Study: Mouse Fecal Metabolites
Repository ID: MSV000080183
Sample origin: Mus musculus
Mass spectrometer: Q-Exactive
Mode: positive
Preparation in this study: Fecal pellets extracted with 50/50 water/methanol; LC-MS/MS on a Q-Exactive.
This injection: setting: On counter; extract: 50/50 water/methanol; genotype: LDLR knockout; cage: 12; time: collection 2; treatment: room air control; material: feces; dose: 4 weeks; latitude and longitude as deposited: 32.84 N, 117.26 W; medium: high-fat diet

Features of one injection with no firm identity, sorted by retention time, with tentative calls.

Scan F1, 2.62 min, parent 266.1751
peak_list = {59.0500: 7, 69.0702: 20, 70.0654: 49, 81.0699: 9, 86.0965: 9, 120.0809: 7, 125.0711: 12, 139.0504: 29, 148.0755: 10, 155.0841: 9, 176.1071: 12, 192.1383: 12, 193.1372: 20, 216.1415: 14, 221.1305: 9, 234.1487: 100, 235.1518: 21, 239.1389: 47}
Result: Losses from the precursor: CH4O to 234.1487. C15H24NO3+; most likely C15H23NO3 as [M+H]+. No structure assigned. (p = 0.88)

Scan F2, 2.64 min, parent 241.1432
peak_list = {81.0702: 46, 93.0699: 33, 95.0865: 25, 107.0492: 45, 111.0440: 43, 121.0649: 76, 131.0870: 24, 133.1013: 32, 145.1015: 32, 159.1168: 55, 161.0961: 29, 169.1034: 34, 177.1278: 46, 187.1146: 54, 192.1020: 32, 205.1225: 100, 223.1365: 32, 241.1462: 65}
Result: Losses from the precursor: 2 H2O to 205.1225, CH2O2 + H2O to 177.1278, C6H10O4 to 95.0865. By mass alone: 133.1013 C10H13+, 95.0865 C7H11+, 93.0699 C7H9+, 81.0702 C6H9+. No formula scored well. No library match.

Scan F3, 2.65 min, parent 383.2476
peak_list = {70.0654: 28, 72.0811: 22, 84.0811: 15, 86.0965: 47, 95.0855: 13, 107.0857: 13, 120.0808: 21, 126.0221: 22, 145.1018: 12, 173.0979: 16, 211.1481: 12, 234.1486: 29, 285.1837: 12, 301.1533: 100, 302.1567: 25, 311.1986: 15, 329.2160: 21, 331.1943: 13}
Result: Losses from the precursor: 3 H2O to 329.2160. By mass alone: 145.1018 C11H13+, 120.0808 C8H10N+, 107.0857 C8H11+, 95.0855 C7H11+, 86.0965 C5H12N+, 84.0811 C5H10N+, 72.0811 C4H10N+, 70.0654 C4H8N+. Possible markers: 120.0808 (phenylalanine immonium), 86.0965 (leucine or isoleucine immonium), 70.0654 (proline immonium). No formula scored well. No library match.

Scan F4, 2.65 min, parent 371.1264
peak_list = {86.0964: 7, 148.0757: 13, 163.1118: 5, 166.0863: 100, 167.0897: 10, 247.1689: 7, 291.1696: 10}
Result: By mass alone: 86.0964 C5H12N+. Tentative formulas, best first: C16H23N2O6S+ (85% of fragment height). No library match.

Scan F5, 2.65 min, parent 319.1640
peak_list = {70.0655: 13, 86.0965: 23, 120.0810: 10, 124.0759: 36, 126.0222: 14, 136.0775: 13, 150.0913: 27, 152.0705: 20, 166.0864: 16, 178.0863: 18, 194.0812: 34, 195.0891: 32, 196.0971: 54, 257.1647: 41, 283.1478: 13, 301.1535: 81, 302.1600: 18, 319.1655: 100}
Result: Losses from the precursor: H2O to 301.1535. C17H23N2O4+; most likely C17H22N2O4 as [M+H]+. No structure assigned. (p = 0.89)

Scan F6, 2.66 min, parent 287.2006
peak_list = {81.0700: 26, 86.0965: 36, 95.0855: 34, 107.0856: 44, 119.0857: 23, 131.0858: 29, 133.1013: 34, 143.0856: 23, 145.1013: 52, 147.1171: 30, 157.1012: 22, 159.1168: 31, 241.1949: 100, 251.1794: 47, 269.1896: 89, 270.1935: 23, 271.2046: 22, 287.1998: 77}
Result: Losses from the precursor: H2O to 269.1896, 2 H2O to 251.1794, CH2O2 to 241.1949. By mass alone: 159.1168 C12H15+, 147.1171 C11H15+, 145.1013 C11H13+, 133.1013 C10H13+, 131.0858 C10H11+, 107.0856 C8H11+, 95.0855 C7H11+, 86.0965 C5H12N+. Possible markers: 86.0965 (leucine or isoleucine immonium). No formula scored well. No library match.

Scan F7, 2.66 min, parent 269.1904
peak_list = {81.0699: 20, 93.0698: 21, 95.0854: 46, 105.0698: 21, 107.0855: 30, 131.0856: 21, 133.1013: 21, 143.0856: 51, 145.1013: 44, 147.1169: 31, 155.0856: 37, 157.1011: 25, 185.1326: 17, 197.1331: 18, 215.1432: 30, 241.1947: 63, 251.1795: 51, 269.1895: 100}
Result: Losses from the precursor: H2O to 251.1795, CO to 241.1947. By mass alone: 157.1011 C12H13+, 155.0856 C12H11+, 147.1169 C11H15+, 145.1013 C11H13+, 143.0856 C11H11+, 107.0855 C8H11+, 95.0854 C7H11+, 93.0698 C7H9+. No formula scored well. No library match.

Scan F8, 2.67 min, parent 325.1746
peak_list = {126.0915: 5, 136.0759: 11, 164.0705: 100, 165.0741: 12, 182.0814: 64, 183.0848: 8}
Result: Best ion formula, uncertain: C16H25N2O5+. This ion alone may not settle the call. (p = 0.50)
